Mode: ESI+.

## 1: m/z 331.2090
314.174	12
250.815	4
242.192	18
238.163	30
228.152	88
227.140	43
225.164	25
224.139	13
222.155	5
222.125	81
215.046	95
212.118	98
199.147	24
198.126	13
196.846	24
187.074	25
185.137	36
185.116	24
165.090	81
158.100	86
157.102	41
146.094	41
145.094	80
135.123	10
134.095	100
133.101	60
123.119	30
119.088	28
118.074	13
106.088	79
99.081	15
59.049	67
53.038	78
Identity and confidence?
By mass alone: 157.102 C12H13+, 133.101 C10H13+, 99.081 C6H11O+, 59.049 C3H7O+, 53.038 C4H5+. RT = 308 s

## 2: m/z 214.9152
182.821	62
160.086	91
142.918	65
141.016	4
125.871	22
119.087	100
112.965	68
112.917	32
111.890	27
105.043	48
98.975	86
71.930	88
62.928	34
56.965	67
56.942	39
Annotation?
Likely inorganic or metal-containing ion. Estimated probability 0.65. RT = 309 s

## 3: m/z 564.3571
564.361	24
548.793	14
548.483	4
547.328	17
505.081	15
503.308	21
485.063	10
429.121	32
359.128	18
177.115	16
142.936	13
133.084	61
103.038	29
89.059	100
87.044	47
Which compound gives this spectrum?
Composition C24H54NO13+; not identified further. This scan alone may not settle the call. RT = 310 s

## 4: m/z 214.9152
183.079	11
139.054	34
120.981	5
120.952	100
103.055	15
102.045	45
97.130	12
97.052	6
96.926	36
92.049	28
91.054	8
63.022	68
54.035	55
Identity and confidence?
Likely inorganic or metal-containing ion. This scan alone may not settle the call. Estimated probability 0.78. RT = 309 s

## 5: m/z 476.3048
459.220	31
420.229	7
370.178	15
289.141	9
200.970	21
177.022	5
165.022	10
127.088	23
89.060	100	C4H9O2+ from *CCOCCO
58.042	51
Annotation?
Likely decaethylene glycol, OCCOCCOCCOCCOCCOCCOCCOCCOCCOCCO (C20H42O11, [M+NH4]+). Estimated probability 0.83. RT = 309 s.
Ranked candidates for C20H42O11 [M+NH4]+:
decaethylene glycol, OCCOCCOCCOCCOCCOCCOCCOCCOCCOCCO (83%)
something else (17%)

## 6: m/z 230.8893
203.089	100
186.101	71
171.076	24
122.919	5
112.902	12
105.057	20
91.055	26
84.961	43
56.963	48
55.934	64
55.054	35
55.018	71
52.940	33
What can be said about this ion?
Unassigned. RT = 310 s

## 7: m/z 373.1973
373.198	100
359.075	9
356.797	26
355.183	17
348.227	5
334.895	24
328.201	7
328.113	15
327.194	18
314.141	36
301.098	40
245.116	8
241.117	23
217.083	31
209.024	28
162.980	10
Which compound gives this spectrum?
Best ion formula, uncertain: C20H30NaO5+. RT = 311 s

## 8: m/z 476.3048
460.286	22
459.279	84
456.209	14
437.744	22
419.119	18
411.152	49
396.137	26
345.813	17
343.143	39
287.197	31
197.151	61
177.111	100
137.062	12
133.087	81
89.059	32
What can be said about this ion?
Best ion formula, uncertain: C20H46NO11+. RT = 309 s

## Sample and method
Organism: Tolypocladium inflatum
Acquired on: 6545 Q-TOF LC/MS
Preparation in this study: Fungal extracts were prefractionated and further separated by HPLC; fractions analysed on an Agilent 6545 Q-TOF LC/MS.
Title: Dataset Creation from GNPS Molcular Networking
